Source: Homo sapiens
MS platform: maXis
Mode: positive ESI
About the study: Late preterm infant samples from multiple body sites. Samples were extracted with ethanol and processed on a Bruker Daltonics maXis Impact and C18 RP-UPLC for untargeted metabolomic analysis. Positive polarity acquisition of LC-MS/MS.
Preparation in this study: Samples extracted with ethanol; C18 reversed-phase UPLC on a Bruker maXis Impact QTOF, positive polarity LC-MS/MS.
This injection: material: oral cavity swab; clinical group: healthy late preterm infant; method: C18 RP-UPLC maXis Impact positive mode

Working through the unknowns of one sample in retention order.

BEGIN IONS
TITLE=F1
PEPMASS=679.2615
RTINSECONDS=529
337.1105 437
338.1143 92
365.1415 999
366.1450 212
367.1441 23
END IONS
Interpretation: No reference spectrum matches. Formula candidates: C33H43O15+ 0.38.

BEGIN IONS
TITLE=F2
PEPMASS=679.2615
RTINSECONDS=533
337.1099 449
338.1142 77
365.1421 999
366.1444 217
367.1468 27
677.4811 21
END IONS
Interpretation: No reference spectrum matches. Formula candidates: C33H43O15+ 0.40.

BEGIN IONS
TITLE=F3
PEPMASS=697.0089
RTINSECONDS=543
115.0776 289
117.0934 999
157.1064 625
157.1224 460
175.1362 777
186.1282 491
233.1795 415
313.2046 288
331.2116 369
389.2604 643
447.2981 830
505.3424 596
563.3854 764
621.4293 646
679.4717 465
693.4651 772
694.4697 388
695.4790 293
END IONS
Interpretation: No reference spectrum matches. No confident formula. Low-mass fragments fit 117.0934 C6H13O2+, 115.0776 C6H11O2+.

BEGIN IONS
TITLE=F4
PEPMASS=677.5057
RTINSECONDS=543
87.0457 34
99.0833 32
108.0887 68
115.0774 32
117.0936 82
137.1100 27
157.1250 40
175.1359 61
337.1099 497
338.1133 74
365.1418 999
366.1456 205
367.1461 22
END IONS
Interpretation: Tentative composition C37H70N2NaO7+. A better scan would help confirm this.

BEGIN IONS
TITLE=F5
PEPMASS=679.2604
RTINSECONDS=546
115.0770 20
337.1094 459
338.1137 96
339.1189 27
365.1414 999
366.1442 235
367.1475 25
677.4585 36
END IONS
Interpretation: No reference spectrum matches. Formula candidates: C33H43O15+ 0.50. The first would be C33H42O15 as [M+H]+. If C33H43O15+: main product ions: 365.1414 C22H21O5+, 337.1094 C20H17O5+.

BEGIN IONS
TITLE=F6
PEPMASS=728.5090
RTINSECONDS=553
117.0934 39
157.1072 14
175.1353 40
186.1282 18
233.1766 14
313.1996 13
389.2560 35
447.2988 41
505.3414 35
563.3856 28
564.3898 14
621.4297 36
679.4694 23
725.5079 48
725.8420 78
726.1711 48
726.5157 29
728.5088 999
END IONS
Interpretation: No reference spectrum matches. No confident formula. Low-mass fragments fit 117.0934 C6H13O2+.

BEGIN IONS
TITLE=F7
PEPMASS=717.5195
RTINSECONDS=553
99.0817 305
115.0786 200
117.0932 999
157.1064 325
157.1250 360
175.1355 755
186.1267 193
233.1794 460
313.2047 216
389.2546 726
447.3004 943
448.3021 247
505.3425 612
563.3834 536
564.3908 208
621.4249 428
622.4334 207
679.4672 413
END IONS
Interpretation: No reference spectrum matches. No confident formula. Low-mass fragments fit 157.1250 C9H17O2+, 117.0932 C6H13O2+.

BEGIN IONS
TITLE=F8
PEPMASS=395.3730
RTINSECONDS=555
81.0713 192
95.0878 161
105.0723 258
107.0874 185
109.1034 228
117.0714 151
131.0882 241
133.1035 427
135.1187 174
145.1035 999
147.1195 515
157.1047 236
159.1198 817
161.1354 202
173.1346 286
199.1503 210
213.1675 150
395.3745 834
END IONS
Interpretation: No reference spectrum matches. No confident formula. Low-mass fragments fit 135.1187 C10H15+, 109.1034 C8H13+, 107.0874 C8H11+, 95.0878 C7H11+, 81.0713 C6H9+.

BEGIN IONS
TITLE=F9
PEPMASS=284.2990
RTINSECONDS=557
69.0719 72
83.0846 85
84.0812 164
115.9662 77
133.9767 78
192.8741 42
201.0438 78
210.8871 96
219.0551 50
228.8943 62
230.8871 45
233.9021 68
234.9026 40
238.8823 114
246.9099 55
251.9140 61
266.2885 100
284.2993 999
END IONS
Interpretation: C18H38NO+; most likely C18H37NO as [M+H]+. No structure assigned.

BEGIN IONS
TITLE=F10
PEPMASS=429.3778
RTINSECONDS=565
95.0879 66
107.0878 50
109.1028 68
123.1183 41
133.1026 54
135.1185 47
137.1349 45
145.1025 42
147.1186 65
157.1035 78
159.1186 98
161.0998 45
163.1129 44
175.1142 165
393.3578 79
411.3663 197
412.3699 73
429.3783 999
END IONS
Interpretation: [M+H]+ of C29H48O2; a weak lead is CCC(CCC(C)C1CCC2C3C(=O)C=C4CC(O)CCC4(C)C3CCC12C)C(C)C or something close to it.
Ranked candidates for C29H48O2 [M+H]+: 0.35 CCC(CCC(C)C1CCC2C3C(=O)C=C4CC(O)CCC4(C)C3CCC12C)C(C)C; 0.07 CCC(CCC(C)C1CCC2C3C(C=O)=C4CC(O)CCC4(C)C3CCC12C)C(C)C; 0.05 Stigmastane-3,6-dione, CCC(CCC(C)C1CCC2C3CC(=O)C4CC(=O)CCC4(C)C3CCC12C)C(C)C; 0.53 none of these
Annotated peaks: m/z 95.0879 C7H11+; m/z 107.0878 C8H11+; m/z 109.1028 C8H13+; m/z 123.1183 C9H15+; m/z 133.1026 C10H13+; m/z 135.1185 C10H15+; m/z 137.1349 C10H17+; m/z 145.1025 C11H13+; m/z 147.1186 C11H15+; m/z 157.1035 C12H13+; m/z 159.1186 C12H15+; m/z 163.1129 C11H15O+; m/z 175.1142 C12H15O+; m/z 393.3578 C29H45+ (loss of 2 H2O); m/z 411.3663 C29H47O+ (loss of H2O); m/z 429.3783 C29H49O2+ (precursor)

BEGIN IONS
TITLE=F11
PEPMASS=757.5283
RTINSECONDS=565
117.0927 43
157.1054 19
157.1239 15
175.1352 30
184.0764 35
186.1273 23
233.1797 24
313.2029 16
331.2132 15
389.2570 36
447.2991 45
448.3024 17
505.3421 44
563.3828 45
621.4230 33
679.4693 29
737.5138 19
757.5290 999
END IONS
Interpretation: Tentative composition C42H75N2NaO6P+. Another ion of the same compound would help confirm this.
Annotated peaks: m/z 117.0927 C6H13O2+; m/z 157.1239 C9H17O2+; m/z 757.5290 C42H75N2NaO6P+ (precursor)

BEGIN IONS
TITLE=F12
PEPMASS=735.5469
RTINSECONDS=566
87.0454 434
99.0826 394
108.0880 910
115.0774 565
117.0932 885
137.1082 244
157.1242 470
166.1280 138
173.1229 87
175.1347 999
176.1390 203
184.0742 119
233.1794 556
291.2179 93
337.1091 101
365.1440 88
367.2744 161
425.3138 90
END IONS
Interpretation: Tentative composition C42H76N2O6P+. A better scan would help confirm this.
Annotated peaks: m/z 87.0454 C4H7O2+; m/z 99.0826 C6H11O+; m/z 115.0774 C6H11O2+; m/z 117.0932 C6H13O2+; m/z 157.1242 C9H17O2+; m/z 184.0742 C5H15NO4P+

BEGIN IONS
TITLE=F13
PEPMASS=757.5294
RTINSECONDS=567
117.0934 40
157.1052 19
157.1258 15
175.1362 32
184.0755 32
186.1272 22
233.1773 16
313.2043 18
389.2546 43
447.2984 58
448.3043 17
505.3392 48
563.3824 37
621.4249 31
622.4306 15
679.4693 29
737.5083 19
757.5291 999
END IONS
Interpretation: Tentative composition C42H75N2NaO6P+. Another ion of the same compound would help confirm this.
Annotated peaks: m/z 117.0934 C6H13O2+; m/z 757.5291 C42H75N2NaO6P+ (precursor)

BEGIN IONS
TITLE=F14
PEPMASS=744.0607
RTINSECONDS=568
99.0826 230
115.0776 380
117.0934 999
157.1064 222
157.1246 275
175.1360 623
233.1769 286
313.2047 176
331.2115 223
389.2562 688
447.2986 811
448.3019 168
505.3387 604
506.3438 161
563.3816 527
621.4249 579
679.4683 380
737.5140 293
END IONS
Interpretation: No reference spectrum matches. No confident formula. Low-mass fragments fit 117.0934 C6H13O2+, 115.0776 C6H11O2+, 99.0826 C6H11O+.

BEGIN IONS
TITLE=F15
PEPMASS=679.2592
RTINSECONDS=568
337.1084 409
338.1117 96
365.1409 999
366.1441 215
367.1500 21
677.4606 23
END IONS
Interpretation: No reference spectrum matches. Formula candidates: C33H43O15+ 0.32.

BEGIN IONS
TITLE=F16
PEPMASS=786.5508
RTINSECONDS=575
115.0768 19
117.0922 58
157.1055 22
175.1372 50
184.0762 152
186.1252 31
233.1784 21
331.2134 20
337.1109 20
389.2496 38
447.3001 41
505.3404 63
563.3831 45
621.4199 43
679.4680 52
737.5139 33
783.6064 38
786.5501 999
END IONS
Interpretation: Tentative composition C44H78NNaO7P+. Another ion of the same compound would help confirm this.
Annotated peaks: m/z 115.0768 C6H11O2+; m/z 117.0922 C6H13O2+; m/z 186.1252 C11H17NNa+; m/z 786.5501 C44H78NNaO7P+ (precursor)

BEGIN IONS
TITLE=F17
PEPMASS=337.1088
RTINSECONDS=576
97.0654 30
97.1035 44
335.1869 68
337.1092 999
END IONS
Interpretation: Tentative composition C18H18NaO5+. A better scan would help confirm this.
Annotated peaks: m/z 97.0654 C6H9O+; m/z 97.1035 C7H13+; m/z 337.1092 C18H18NaO5+ (precursor)

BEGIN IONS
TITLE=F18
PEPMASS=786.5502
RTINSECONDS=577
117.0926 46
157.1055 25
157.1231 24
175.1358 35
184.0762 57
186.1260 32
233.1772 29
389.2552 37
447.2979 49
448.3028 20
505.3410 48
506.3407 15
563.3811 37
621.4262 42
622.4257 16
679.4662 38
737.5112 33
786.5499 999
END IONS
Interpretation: Tentative composition C44H78NNaO7P+. Another ion of the same compound would help confirm this.
Annotated peaks: m/z 117.0926 C6H13O2+; m/z 157.1231 C9H17O2+; m/z 186.1260 C11H17NNa+; m/z 233.1772 C12H25O4+; m/z 786.5499 C44H78NNaO7P+ (precursor)

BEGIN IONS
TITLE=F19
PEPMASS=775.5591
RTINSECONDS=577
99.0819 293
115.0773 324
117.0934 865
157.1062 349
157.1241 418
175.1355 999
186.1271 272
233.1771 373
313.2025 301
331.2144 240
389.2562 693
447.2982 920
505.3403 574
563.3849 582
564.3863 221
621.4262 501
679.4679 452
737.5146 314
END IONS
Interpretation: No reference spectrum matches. No confident formula. Low-mass fragments fit 117.0934 C6H13O2+.

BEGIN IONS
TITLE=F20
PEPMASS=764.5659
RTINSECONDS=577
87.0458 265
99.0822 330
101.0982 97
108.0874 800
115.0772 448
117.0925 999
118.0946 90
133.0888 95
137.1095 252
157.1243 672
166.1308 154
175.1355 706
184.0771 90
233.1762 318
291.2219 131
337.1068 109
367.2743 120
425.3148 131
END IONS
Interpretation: Tentatively the lipid PC O-36:6 (C44H78NO7P, [M+H]+). A better scan would help confirm this.
Annotated peaks: m/z 87.0458 C4H7O2+; m/z 99.0822 C6H11O+; m/z 101.0982 C6H13O+; m/z 115.0772 C6H11O2+; m/z 117.0925 C6H13O2+; m/z 157.1243 C9H17O2+; m/z 175.1355 C9H19O3+; m/z 184.0771 C12H10NO+; m/z 233.1762 C12H25O4+

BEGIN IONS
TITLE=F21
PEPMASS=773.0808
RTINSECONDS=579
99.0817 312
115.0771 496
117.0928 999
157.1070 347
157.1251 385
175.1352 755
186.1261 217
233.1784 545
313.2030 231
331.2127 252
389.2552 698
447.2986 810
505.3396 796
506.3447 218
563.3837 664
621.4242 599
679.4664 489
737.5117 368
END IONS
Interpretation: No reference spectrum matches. No confident formula.

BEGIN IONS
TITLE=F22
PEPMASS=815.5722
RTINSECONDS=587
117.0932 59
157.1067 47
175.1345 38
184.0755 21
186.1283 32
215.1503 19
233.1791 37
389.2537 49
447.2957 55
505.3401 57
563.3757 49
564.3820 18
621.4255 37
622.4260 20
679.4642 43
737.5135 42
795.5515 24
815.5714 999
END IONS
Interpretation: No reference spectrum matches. No confident formula. Low-mass fragments fit 117.0932 C6H13O2+.

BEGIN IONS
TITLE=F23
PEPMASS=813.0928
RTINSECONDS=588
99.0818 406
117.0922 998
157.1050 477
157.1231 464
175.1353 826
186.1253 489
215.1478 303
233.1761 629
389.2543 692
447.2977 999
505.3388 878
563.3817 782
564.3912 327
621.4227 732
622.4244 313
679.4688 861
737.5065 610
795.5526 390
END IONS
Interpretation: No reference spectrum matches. No confident formula.

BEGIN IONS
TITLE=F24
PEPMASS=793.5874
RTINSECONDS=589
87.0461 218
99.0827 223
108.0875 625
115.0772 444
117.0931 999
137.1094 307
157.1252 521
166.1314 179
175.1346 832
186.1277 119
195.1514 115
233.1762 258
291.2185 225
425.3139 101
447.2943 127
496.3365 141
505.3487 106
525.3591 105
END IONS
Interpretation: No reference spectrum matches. No confident formula. Low-mass fragments fit 137.1094 C8H13N2+, 99.0827 C6H11O+, 87.0461 C4H7O2+.

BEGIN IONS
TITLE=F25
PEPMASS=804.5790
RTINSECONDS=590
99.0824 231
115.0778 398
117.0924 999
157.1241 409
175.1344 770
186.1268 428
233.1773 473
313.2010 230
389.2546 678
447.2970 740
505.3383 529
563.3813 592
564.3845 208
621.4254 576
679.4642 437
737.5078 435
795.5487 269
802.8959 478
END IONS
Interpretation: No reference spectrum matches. No confident formula. Low-mass fragments fit 115.0778 C6H11O2+.
